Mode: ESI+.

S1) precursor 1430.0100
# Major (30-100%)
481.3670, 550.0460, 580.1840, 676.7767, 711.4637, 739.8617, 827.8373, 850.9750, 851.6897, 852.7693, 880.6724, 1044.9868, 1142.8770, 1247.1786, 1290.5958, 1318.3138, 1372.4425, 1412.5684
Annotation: Tentative composition C79H147O17P2+. Another ion of the same compound would help confirm this. Some main peaks are unassigned, so the spectrum may be mixed. RT 4034 s.

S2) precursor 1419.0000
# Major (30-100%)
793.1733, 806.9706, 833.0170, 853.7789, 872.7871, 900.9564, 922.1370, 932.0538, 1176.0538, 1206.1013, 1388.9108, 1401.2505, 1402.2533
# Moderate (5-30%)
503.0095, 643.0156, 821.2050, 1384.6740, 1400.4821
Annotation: Tentative composition C77H146NO17P2+. This scan alone may not settle the call. Some main peaks are unassigned, so the spectrum may be mixed. RT 4034 s.

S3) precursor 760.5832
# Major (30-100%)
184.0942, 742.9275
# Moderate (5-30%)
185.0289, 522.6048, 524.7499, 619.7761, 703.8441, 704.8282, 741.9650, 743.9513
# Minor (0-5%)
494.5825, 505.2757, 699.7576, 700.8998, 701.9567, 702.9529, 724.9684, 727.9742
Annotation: Tentative composition C42H83NO8P+. RT 4037 s.

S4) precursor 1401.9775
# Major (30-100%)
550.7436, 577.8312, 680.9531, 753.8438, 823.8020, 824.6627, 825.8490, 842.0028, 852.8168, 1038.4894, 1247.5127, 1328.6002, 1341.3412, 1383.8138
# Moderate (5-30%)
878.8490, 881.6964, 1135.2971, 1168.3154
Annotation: Tentative composition C77H143O17P2+. Another ion of the same compound would help confirm this. Some main peaks are unassigned, so the spectrum may be mixed. RT 4038 s.

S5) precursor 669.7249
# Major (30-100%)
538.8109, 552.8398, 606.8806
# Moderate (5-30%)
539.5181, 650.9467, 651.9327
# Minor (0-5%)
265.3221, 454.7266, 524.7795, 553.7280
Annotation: Likely inorganic or metal-containing ion. This scan alone may not settle the call. Confidence 0.75. RT 4041 s.

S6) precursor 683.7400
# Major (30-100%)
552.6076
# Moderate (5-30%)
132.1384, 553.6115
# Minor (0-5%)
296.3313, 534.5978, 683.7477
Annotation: Likely inorganic or metal-containing ion. Confidence 0.80. RT 4045 s.

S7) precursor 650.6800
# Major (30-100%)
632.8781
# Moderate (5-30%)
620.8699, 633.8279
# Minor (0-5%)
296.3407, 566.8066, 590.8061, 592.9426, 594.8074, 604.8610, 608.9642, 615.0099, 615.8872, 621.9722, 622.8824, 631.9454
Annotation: Tentative composition C43H88NO2+. This scan alone may not settle the call. RT 4045 s.

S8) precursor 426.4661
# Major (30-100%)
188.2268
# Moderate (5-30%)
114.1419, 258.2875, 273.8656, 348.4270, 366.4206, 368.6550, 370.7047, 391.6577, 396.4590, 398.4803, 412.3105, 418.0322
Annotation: Ion formula C28H60NO+; adduct and structure open. This scan alone may not settle the call. Some main peaks are unassigned, so the spectrum may be mixed. RT 4048 s.

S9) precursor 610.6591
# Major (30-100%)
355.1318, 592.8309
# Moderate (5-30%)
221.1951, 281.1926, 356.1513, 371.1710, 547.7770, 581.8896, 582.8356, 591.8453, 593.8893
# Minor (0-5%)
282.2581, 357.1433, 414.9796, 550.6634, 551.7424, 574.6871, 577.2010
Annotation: Likely siloxane background ion. This scan alone may not settle the call. Confidence 0.93. RT 4053 s.

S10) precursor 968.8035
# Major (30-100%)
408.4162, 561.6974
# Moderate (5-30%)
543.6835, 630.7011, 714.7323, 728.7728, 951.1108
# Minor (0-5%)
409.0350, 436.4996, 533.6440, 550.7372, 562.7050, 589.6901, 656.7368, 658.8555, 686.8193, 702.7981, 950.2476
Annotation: Tentative composition C57H111NO8P+. This scan alone may not settle the call. RT 4053 s.

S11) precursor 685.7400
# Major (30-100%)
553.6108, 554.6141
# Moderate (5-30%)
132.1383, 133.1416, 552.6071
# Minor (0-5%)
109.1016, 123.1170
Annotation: Likely inorganic or metal-containing ion. This scan alone may not settle the call. Confidence 0.72. RT 4054 s.

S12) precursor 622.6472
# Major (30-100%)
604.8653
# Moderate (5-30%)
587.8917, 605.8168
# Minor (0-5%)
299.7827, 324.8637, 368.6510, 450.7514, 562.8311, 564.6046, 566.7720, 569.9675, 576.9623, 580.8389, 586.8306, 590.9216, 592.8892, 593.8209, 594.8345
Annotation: Tentative composition C41H84NO2+. This scan alone may not settle the call. RT 4056 s.

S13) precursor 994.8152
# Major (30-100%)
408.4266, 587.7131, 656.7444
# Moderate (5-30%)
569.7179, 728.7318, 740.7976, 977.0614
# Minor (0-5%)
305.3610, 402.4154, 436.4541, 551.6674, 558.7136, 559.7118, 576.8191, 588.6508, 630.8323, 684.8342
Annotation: Tentative composition C59H113NO8P+. This scan alone may not settle the call. RT 4057 s.

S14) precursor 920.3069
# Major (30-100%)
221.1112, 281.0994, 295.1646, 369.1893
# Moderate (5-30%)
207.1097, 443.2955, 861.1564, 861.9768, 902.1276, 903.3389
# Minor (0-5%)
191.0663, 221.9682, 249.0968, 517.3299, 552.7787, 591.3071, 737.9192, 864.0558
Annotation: Tentative composition C39H54NO24+. This scan alone may not settle the call. RT 4059 s.

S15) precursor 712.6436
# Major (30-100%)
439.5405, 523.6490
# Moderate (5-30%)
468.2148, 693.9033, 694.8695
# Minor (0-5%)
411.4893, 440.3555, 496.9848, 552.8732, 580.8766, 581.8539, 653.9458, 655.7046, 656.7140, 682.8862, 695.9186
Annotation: Ion formula C43H86NO6+; adduct and structure open. This scan alone may not settle the call. RT 4059 s.

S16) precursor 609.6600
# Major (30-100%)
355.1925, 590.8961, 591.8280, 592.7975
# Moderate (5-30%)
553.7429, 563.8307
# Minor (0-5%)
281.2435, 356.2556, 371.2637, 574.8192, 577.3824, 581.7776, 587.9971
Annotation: Likely inorganic or metal-containing ion. This scan alone may not settle the call. Confidence 0.78. RT 4068 s.

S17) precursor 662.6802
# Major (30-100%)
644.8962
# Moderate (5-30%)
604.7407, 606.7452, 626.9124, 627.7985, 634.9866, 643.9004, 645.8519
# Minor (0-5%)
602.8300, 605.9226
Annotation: Tentative composition C44H88NO2+. This scan alone may not settle the call. RT 4068 s.

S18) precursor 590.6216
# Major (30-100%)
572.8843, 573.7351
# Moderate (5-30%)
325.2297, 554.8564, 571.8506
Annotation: Tentative composition C40H80NO+. RT 4069 s.

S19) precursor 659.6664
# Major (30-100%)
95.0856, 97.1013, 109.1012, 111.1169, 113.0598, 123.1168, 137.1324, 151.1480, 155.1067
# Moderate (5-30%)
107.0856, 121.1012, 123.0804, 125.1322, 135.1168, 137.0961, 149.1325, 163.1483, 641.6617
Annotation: Candidate ion formulas, none certain: C45H87O2+ (100% of fragment height). If C45H87O2+: fragment formulas: 641.6617 C45H85O+, 163.1483 C12H19+, 155.1067 C9H15O2+, 151.1480 C11H19+, 149.1325 C11H17+, 137.1324 C10H17+, 137.0961 C9H13O+, 135.1168 C10H15+, 125.1322 C9H17+, 123.1168 C9H15+, 123.0804 C8H11O+, 121.1012 C9H13+, 113.0598 C6H9O2+, 111.1169 C8H15+, 109.1012 C8H13+, 107.0856 C8H11+, 97.1013 C7H13+, 95.0856 C7H11+. RT 4072 s.

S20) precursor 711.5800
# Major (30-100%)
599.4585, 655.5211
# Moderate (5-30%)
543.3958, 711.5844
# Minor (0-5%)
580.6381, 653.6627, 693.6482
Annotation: Losses from the precursor: C4H8 to 655.5211. Candidate ion formulas, none certain: C48H75N2O2+ (84% of fragment height). RT 4075 s.

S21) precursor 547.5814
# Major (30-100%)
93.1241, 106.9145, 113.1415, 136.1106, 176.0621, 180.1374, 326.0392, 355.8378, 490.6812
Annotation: Tentative composition C38H75O+. This scan alone may not settle the call. RT 4076 s.

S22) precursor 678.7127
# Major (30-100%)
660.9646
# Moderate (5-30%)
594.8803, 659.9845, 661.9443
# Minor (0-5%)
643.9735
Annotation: Likely inorganic or metal-containing ion. This scan alone may not settle the call. Confidence 0.78. RT 4082 s.

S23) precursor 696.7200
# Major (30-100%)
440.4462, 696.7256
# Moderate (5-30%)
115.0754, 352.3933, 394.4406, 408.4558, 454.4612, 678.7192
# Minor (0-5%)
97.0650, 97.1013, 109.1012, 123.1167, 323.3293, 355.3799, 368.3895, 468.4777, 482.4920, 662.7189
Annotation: Candidate ion formulas, none certain: C45H94NO3+ (94% of fragment height). RT 4083 s.

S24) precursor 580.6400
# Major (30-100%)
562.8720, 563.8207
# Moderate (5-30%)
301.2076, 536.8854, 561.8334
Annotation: Ion formula C39H82NO+; adduct and structure open. This scan alone may not settle the call. RT 4086 s.

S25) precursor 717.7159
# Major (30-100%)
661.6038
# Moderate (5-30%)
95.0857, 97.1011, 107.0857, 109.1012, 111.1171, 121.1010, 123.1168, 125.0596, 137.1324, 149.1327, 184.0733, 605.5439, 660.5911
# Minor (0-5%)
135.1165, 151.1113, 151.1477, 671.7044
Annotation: Low-mass fragments fit 149.1327 C11H17+, 137.1324 C10H17+, 123.1168 C9H15+, 121.1010 C9H13+, 111.1171 C8H15+, 109.1012 C8H13+, 107.0857 C8H11+, 97.1011 C7H13+, 95.0857 C7H11+. RT 4086 s.

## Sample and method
Source: Homo sapiens
Instrument: LTQ Orbitrap Velos
Treatment: mock infection
Time: 24 h
Material: primary human airway epithelial cells
Method: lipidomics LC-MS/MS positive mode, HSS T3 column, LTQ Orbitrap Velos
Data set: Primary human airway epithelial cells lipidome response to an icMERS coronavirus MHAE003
